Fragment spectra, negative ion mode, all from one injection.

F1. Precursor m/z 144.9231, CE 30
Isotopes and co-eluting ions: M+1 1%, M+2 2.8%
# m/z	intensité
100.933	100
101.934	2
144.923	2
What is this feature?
Likely inorganic or metal-containing ion. This scan alone may not settle the call. Elutes at 6.3 min.

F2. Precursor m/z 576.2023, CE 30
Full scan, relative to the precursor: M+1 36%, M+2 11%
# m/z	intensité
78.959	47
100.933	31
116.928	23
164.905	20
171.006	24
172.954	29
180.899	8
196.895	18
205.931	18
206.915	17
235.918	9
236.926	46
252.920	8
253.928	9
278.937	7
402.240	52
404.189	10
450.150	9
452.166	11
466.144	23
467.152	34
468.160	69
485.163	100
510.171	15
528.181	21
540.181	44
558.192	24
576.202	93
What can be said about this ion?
Mass differences fit H2O to 558.192, 2 H2O to 540.181. Elutes at 6.3 min.

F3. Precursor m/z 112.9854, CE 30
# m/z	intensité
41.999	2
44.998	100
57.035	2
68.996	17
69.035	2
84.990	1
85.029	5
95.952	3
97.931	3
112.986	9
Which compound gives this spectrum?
The ion is C2F3O2-. Much of the strong signal is not assigned to this ion. Elutes at 6.4 min.

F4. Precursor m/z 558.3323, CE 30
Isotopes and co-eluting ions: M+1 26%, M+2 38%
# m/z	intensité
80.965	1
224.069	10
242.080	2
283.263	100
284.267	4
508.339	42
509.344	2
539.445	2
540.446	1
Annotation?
Likely the lipid LPC 18:0 (C26H54NO7P, [M+Cl]-). Elutes at 6.3 min.
Peaks: 283.263: C18H35O2-

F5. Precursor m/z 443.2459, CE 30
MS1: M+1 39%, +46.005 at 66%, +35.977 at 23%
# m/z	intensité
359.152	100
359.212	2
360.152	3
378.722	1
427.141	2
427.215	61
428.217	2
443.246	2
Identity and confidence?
Ranked ion formulas (unconfirmed): C25H36N2O3P-, score 0.27. Elutes at 6.3 min.

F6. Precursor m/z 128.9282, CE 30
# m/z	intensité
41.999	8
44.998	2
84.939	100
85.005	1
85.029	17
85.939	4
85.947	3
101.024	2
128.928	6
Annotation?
Likely inorganic or metal-containing ion. Elutes at 6.3 min.

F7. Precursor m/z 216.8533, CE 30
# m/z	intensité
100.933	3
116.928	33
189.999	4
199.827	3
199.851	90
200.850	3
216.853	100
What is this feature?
Likely inorganic or metal-containing ion. Elutes at 6.3 min.

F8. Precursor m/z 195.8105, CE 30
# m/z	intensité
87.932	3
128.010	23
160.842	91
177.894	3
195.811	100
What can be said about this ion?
Likely inorganic or metal-containing ion. This scan alone may not settle the call. Elutes at 6.3 min.

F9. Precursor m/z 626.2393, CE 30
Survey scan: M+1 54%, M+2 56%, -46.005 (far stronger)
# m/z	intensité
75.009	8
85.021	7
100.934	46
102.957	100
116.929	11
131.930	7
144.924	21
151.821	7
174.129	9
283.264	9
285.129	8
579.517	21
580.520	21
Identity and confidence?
No annotation. Elutes at 6.3 min.

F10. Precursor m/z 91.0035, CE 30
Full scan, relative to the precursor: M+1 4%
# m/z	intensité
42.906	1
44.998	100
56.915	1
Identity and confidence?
The ion is C2H3O4-. This scan alone may not settle the call. Elutes at 6.3 min.
Peaks: 44.998: CHO2- loss of CH2O2

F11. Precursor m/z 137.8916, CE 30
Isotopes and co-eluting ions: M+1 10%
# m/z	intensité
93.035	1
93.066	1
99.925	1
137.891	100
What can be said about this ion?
Likely inorganic or metal-containing ion. This scan alone may not settle the call. Elutes at 6.3 min.

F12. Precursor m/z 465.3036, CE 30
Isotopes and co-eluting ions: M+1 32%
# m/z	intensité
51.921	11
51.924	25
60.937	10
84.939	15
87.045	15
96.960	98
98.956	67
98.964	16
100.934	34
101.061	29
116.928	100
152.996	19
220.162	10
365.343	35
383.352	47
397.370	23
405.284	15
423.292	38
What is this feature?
The ion is C27H45O4S-. This scan alone may not settle the call. Much of the strong signal is not assigned to this ion. Elutes at 6.4 min.

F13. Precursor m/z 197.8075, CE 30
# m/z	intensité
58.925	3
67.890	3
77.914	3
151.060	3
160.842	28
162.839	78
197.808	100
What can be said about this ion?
Likely inorganic or metal-containing ion. Elutes at 6.3 min.

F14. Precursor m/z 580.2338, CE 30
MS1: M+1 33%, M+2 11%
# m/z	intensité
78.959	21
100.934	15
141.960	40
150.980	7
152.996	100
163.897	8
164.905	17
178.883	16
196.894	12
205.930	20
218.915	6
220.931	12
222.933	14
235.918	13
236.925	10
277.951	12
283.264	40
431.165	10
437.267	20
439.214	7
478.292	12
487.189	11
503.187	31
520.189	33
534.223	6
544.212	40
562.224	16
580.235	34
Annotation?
Mass differences fit H2O to 562.224, 2 H2O to 544.212. Ranked ion formulas (unconfirmed): C25H43NO10PS-, score 0.13. Elutes at 6.3 min.

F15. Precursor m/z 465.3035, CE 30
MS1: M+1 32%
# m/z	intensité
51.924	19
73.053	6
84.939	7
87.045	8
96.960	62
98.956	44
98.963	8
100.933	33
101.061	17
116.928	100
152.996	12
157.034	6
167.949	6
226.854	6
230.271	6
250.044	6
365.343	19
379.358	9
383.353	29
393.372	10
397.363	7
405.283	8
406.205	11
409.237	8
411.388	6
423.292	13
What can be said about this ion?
Best ion formula, uncertain: C27H45O4S-. Much of the strong signal is not assigned to this ion. Elutes at 6.3 min.

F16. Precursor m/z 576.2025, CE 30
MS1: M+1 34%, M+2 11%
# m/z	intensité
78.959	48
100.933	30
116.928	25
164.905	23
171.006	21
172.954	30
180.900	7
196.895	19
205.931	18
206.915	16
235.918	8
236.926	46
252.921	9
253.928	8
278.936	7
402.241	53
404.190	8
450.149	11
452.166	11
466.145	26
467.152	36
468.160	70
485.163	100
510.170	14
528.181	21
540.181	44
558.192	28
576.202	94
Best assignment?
Mass differences fit H2O to 558.192, 2 H2O to 540.181. Ranked ion formulas (unconfirmed): C25H39NO10PS-, score 0.09. Elutes at 6.3 min.

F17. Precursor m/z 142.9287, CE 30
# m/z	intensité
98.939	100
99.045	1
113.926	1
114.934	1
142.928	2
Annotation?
Likely inorganic or metal-containing ion. Elutes at 6.3 min.

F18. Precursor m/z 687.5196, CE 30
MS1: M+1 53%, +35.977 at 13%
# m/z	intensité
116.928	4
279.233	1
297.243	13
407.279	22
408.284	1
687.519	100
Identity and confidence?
Best ion formula, uncertain: C42H71O7-. Elutes at 6.3 min.
Peaks: 687.519: precursor; 407.279: C24H39O5-; 297.243: C18H33O3-

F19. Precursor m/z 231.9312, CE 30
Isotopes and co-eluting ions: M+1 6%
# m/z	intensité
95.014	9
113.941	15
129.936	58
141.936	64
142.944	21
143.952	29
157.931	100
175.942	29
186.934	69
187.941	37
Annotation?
Likely inorganic or metal-containing ion. Elutes at 6.3 min.

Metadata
Source: Mus musculus
MS platform: Thermo Orbitrap Exploris 120
Preparation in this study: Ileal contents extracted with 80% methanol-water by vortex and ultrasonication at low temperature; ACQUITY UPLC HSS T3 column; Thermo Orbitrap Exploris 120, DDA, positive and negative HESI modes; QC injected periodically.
Sample metadata: extract: 80% methanol-water; dose: 0 mg/kg; strain: C57BL/6J; time: 8 weeks; treatment: saline control (gavage); material: ileal contents
Project: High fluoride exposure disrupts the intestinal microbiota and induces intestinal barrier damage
